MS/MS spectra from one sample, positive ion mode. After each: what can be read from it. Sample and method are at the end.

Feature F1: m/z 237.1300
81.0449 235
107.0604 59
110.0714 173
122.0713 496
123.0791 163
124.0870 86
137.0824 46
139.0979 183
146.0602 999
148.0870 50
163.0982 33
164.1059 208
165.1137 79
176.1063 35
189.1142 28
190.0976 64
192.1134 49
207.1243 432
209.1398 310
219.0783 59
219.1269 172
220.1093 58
Formula: undetermined. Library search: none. Elutes at 0.6 min.

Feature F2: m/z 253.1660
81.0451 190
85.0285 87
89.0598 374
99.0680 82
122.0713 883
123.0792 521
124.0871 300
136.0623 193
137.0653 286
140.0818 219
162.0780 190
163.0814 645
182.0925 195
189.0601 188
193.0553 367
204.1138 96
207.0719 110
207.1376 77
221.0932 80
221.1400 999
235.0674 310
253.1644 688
Ion formula probably C12H21N4O2+. Elutes at 0.9 min.
Peaks:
- 253.1644 precursor
- 204.1138 C11H14N3O+ (CH7NO lost)
- 182.0925 C8H12N3O2+ (C4H9N lost)
- 162.0780 C9H10N2O+•
- 140.0818 C6H10N3O+ (C6H11NO lost)
- 136.0623 C7H8N2O+•
- 124.0871 C6H10N3+ (C6H11NO2 lost)
- 123.0792 C6H9N3+•
- 122.0713 C6H8N3+ (C6H13NO2 lost)
- 85.0285 C4H5O2+ (C8H16N4 lost)
- 81.0451 C4H5N2+ (C8H16N2O2 lost)

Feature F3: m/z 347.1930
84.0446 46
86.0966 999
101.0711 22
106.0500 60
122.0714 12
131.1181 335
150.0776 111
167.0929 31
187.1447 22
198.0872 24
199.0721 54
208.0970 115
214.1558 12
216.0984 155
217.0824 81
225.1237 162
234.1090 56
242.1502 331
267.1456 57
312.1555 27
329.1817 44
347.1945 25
[M+H]+ of C14H26N4O6; a weak lead is Ile-Gln-Ser, CCC(C)C(N)C(=O)NC(CCC(N)=O)C(=O)NC(CO)C(=O)O or something close to it. Class: Polypeptides. Elutes at 1.0 min.
Possible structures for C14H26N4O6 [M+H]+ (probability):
- Ile-Gln-Ser, CCC(C)C(N)C(=O)NC(CCC(N)=O)C(=O)NC(CO)C(=O)O: 20%
- Leu-Gln-Ser, CC(C)CC(N)C(=O)NC(CCC(N)=O)C(=O)NC(CO)C(=O)O: 12%
- not listed: 68%
Peaks:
- 347.1945 precursor
- 329.1817 C14H25N4O5+ (H2O lost)
- 267.1456 C12H19N4O3+ (C2H8O3 lost)
- 242.1502 C11H20N3O3+ (C3H7NO3 lost)
- 234.1090 C8H16N3O5+ (C6H11NO lost)
- 225.1237 C11H17N2O3+ (C3H10N2O3 lost)
- 217.0824 C8H13N2O5+ (C6H14N2O lost)
- 216.0984 C8H14N3O4+ (C6H13NO2 lost)
- 208.0970 C11H14NO3+ (C3H13N3O3 lost)
- 199.0721 C8H11N2O4+ (C6H16N2O2 lost)
- 131.1181 C6H15N2O+
- 106.0500 C3H8NO3+
- 86.0966 C5H12N+
- 84.0446 C4H6NO+

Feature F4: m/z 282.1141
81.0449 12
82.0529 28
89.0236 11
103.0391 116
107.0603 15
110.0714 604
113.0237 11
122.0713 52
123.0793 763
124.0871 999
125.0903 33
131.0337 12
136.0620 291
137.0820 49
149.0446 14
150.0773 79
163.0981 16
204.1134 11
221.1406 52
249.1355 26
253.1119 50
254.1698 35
Small ions: 150.0773 C6H8N5+, 136.0620 C5H6N5+, 103.0391 C4H7O3+. Often a marker: 136.0620 (protonated adenine); isomers are possible. Formula: undetermined. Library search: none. Elutes at 1.2 min.

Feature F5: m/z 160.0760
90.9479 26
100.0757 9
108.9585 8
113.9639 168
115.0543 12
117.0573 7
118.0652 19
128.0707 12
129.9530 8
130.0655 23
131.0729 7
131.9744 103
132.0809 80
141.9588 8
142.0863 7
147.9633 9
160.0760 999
Ion formula probably C10H10NO+. The call may need more than this one scan. Elutes at 1.4 min.

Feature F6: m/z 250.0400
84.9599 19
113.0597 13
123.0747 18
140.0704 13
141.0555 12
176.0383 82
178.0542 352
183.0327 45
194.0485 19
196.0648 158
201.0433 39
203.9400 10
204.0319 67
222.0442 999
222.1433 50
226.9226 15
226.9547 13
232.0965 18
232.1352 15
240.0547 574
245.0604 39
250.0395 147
Probably not a sample metabolite as such: calcium adduct ion, CaC10H12NO4+. Elutes at 1.4 min.

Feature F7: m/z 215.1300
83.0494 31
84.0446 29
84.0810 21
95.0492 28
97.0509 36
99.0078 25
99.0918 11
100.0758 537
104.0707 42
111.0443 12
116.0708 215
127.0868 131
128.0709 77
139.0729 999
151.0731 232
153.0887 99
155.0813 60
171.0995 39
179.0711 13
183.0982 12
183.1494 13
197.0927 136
Formula: undetermined. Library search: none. Elutes at 1.6 min.

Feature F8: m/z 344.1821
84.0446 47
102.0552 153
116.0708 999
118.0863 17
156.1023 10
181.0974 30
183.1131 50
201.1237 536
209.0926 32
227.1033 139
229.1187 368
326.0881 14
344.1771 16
[M+H]+ of C15H25N3O6; a weak lead is Val-Glu-Pro, CC(C)C(N)C(=O)NC(CCC(=O)O)C(=O)N1CCCC1C(=O)O or something close to it. Class: Carboxylic acids and derivatives. Elutes at 1.6 min.
Possible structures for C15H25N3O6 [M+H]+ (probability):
- Val-Glu-Pro, CC(C)C(N)C(=O)NC(CCC(=O)O)C(=O)N1CCCC1C(=O)O: 65%
- Glu-Val-Pro, CC(C)C(NC(=O)C(N)CCC(=O)O)C(=O)N1CCCC1C(=O)O: 7%
- not listed: 28%
Peaks:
- 229.1187 C10H17N2O4+ (C5H9NO2 lost)
- 227.1033 C10H15N2O4+ (C5H11NO2 lost)
- 201.1237 C9H17N2O3+ (C6H9NO3 lost)
- 183.1131 C9H15N2O2+ (C6H11NO4 lost)
- 116.0708 C5H10NO2+
- 102.0552 C4H8NO2+
- 84.0446 C4H6NO+

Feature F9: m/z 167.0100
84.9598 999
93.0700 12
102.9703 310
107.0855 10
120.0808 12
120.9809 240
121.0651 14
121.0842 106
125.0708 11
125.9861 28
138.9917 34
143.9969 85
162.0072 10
Probably not a sample metabolite as such: calcium adduct ion, CaC3H8N2O2Na+. Elutes at 1.7 min.

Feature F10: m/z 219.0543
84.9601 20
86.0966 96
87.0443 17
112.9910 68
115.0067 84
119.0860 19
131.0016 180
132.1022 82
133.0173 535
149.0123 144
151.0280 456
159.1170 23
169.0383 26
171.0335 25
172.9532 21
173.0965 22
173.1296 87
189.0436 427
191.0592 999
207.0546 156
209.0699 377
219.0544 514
Probably not a sample metabolite as such: calcium adduct ion, CaC7H15O5+. Elutes at 1.9 min.

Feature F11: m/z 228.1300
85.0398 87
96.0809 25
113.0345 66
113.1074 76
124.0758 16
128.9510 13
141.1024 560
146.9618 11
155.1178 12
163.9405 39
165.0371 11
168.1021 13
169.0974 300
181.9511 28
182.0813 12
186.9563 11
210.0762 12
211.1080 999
Small ions: 113.1074 C6H13N2+. Formula: undetermined. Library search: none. Elutes at 2.0 min.

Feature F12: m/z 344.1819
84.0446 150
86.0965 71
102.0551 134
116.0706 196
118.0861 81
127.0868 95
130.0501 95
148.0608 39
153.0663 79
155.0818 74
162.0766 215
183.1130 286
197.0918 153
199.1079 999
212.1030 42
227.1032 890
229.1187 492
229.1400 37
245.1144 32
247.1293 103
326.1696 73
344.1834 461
[M+H]+ of C15H25N3O6; a weak lead is Pro-Glu-Val, CC(C)C(NC(=O)C(CCC(=O)O)NC(=O)C1CCCN1)C(=O)O or something close to it. Class: Carboxylic acids and derivatives. Elutes at 2.1 min.
Possible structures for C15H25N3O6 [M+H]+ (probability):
- Pro-Glu-Val, CC(C)C(NC(=O)C(CCC(=O)O)NC(=O)C1CCCN1)C(=O)O: 43%
- not listed: 57%
Peaks:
- 344.1834 precursor
- 247.1293 C10H19N2O5+ (C5H7NO lost)
- 229.1187 C10H17N2O4+ (C5H9NO2 lost)
- 227.1032 C10H15N2O4+ (C5H11NO2 lost)
- 212.1030 C9H14N3O3+ (C6H12O3 lost)
- 199.1079 C9H15N2O3+ (C6H11NO3 lost)
- 197.0918 C9H13N2O3+ (C6H13NO3 lost)
- 183.1130 C9H15N2O2+ (C6H11NO4 lost)
- 162.0766 C6H12NO4+ (C9H14N2O2 lost)
- 155.0818 C7H11N2O2+ (C8H15NO4 lost)
- 153.0663 C7H9N2O2+ (C8H17NO4 lost)
- 130.0501 C5H8NO3+
- 127.0868 C6H11N2O+
- 118.0861 C5H12NO2+
- 116.0706 C5H10NO2+
- 102.0551 C4H8NO2+
- 86.0965 C5H12N+
- 84.0446 C4H6NO+

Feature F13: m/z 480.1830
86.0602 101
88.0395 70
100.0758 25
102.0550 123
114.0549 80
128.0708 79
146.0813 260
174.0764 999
Formula candidates: C18H30N3O12+ (100% of fragment height). Top candidate: [M+H]+ of C18H29N3O12. If C18H30N3O12+: fragment formulas: 174.0764 C7H12NO4+, 146.0813 C6H12NO3+, 128.0708 C6H10NO2+, 114.0549 C5H8NO2+, 102.0550 C4H8NO2+, 88.0395 C3H6NO2+, 86.0602 C4H8NO+. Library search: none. Elutes at 2.3 min.

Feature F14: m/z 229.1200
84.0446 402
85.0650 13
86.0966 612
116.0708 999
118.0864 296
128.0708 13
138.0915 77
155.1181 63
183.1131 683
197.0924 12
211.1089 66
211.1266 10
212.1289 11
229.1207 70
Small ions: 155.1181 C8H15N2O+, 138.0915 C8H12NO+, 118.0864 C5H12NO2+, 116.0708 C5H10NO2+, 86.0966 C5H12N+, 84.0446 C4H6NO+. Often a marker: 86.0966 (leucine or isoleucine immonium), 84.0446 (glutamate or glutamine fragment); isomers are possible. Formula: undetermined. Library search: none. Elutes at 2.3 min.

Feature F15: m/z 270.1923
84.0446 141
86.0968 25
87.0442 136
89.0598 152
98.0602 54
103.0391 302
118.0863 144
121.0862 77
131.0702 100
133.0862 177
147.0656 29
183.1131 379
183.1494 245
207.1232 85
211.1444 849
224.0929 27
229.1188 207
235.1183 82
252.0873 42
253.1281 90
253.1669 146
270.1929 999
Ion formula probably C12H24N5O2+. Elutes at 2.3 min.
Possible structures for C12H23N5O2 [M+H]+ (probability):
- cyclo(L-Leu-Arg), CC(C)CC1NC(=O)C(CCCNC(=N)N)NC1=O: 30%
- CCC(C)C1NC(=O)C(CCCNC(=N)N)NC1=O (in silico): 5%
- not listed: 65%
Peaks:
- 270.1929 precursor
- 253.1669 C12H21N4O2+ (NH3 lost)
- 211.1444 C11H19N2O2+ (CH5N3 lost)
- 183.1494 C10H19N2O+ (C2H5N3O lost)
- 183.1131 C9H15N2O2+ (C3H9N3 lost)
- 118.0863 C5H12NO2+ (C7H12N4 lost)
- 98.0602 C5H8NO+ (C7H16N4O lost)
- 87.0442 C4H7O2+ (C8H17N5 lost)
- 84.0446 C4H6NO+ (C8H18N4O lost)

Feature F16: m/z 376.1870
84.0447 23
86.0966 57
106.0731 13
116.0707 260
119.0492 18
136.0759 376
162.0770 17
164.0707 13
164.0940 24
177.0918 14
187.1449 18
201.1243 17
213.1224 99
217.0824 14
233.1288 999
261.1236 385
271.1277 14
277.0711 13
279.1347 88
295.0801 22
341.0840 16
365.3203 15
[M+H]+ of C19H25N3O5; probably Pro-Tyr-Pro, O=C(NC(Cc1ccc(O)cc1)C(=O)N1CCCC1C(=O)O)C1CCCN1 or a near isomer. Elutes at 2.7 min.
Possible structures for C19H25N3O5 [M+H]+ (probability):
- Pro-Tyr-Pro, O=C(NC(Cc1ccc(O)cc1)C(=O)N1CCCC1C(=O)O)C1CCCN1: 72%
- not listed: 28%
Peaks:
- 279.1347 C14H19N2O4+ (C5H7NO lost)
- 261.1236 C14H17N2O3+ (C5H9NO2 lost)
- 233.1288 C13H17N2O2+ (C6H9NO3 lost)
- 136.0759 C8H10NO+
- 116.0707 C5H10NO2+
- 86.0966 C5H12N+

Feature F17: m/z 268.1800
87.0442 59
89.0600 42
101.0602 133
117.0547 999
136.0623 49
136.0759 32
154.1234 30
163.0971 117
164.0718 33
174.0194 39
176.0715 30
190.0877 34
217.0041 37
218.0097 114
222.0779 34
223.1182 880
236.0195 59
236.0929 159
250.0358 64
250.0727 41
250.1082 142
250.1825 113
Formula: undetermined. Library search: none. Elutes at 2.7 min.

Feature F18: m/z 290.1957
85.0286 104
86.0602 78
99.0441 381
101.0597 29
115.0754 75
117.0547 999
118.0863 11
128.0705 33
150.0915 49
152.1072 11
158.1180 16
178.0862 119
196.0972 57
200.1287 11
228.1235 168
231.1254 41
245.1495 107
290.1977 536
Ion formula probably C14H28NO5+. Elutes at 2.7 min.
Peaks:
- 290.1977 precursor
- 228.1235 C11H18NO4+ (C3H10O lost)
- 150.0915 C9H12NO+ (C5H16O4 lost)
- 117.0547 C5H9O3+ (C9H19NO2 lost)
- 115.0754 C6H11O2+ (C8H17NO3 lost)
- 99.0441 C5H7O2+ (C9H21NO3 lost)
- 86.0602 C4H8NO+
- 85.0286 C4H5O2+

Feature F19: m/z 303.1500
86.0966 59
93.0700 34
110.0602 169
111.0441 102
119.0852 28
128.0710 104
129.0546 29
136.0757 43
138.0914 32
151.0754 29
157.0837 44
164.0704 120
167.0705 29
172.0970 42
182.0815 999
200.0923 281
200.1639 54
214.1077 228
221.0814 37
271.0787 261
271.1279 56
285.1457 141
Small ions: 128.0710 C6H10NO2+, 110.0602 C6H8NO+, 86.0966 C5H12N+. Formula: undetermined. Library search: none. Elutes at 2.8 min.

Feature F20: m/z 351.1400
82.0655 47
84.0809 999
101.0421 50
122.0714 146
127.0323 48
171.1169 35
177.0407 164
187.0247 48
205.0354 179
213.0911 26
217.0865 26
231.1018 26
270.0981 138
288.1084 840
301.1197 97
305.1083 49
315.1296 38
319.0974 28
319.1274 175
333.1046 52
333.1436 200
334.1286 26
Small ions: 122.0714 C6H8N3+, 84.0809 C5H10N+. Often a marker: 84.0809 (lysine or pipecolate immonium); isomers are possible. Formula: undetermined. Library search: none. Elutes at 2.8 min.

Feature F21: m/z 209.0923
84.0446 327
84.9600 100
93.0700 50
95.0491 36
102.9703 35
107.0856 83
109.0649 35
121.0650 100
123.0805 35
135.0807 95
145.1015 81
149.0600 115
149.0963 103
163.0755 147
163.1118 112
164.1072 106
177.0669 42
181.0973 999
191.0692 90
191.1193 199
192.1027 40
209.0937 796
Ion C10H13N2O3+, likely [M+H]+ of C10H12N2O3; structure open. Elutes at 2.9 min.
Peaks:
- 209.0937 precursor
- 181.0973 C9H13N2O2+ (CO lost)
- 177.0669 C9H9N2O2+ (CH4O lost)
- 149.0600 C9H9O2+ (CH4N2O lost)
- 135.0807 C9H11O+ (CH2N2O2 lost)
- 121.0650 C8H9O+ (C2H4N2O2 lost)
- 107.0856 C8H11+ (C2H2N2O3 lost)
- 93.0700 C7H9+ (C3H4N2O3 lost)
- 84.0446 C4H6NO+ (C6H7NO2 lost)

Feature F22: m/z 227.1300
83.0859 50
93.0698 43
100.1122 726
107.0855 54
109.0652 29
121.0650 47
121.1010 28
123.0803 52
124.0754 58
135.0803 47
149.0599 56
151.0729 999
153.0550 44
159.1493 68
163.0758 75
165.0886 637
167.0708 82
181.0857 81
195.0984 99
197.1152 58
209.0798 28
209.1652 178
Small ions: 167.0708 C9H11O3+, 107.0855 C8H11+, 100.1122 C6H14N+. Formula: undetermined. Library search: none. Elutes at 2.9 min.

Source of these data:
Sample origin: Pseudo-nitzschia delicatissima
Acquired on: Q-Exactive
Study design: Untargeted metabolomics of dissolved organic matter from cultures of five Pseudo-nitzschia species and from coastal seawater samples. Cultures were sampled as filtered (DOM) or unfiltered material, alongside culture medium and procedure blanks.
Extract: unfiltered
Material: culture dissolved organic matter
Dataset: Pseudonitzschia Metabolomes
